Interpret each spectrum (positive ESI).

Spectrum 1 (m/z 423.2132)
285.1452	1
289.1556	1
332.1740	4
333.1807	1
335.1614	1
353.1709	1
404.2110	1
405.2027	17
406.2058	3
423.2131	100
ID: Likely formula C24H32O5 ([M+Na]+, ion C24H32NaO5+). RT = 4.2 min.
Fragment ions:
  423.2131: C24H32NaO5+ precursor
  405.2027: C24H30NaO4+ (H2O lost)
  335.1614: C20H24NaO3+ (C4H8O2 lost)
  332.1740: C21H25NaO2+•
  289.1556: C19H22NaO+
  285.1452: C16H22NaO3+

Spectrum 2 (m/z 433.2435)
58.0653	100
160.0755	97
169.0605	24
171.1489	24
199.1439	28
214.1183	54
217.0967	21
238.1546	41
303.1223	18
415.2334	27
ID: Tentatively CC(C)CC1NC(=O)C(C)N(C)C(=O)CNC(=O)C(C(O)c2ccccc2)N(C)C1=O or a related isomer (C22H32N4O5, [M+H]+). RT = 4.1 min.
Fragment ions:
  415.2334: C22H31N4O4+ (H2O lost)
  303.1223: C17H19O5+
  238.1546: C12H20N3O2+
  217.0967: C12H13N2O2+
  214.1183: C9H16N3O3+
  199.1439: C10H19N2O2+
  171.1489: C9H19N2O+
  169.0605: C7H9N2O3+
  160.0755: C10H10NO+
  58.0653: C3H8N+
Ranked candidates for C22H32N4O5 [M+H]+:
  CC(C)CC1NC(=O)C(C)N(C)C(=O)CNC(=O)C(C(O)c2ccccc2)N(C)C1=O, p=0.66
  other, p=0.34

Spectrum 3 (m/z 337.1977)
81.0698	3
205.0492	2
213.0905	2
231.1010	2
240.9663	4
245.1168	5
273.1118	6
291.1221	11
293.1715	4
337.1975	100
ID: Ion formula probably C15H25N6O3+. This scan alone may not settle the call. RT = 4.2 min

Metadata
Source: Alternaria
Mass spectrometer: Q Exactive
Study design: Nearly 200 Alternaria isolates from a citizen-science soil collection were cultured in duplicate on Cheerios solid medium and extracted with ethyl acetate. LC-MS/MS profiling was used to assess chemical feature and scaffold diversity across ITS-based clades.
Time: 3 weeks
Material: fungal culture extract
Method: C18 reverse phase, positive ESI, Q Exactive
Extract: ethyl acetate
Data set: Chemical and Genetic Fungal Diversity
Accession: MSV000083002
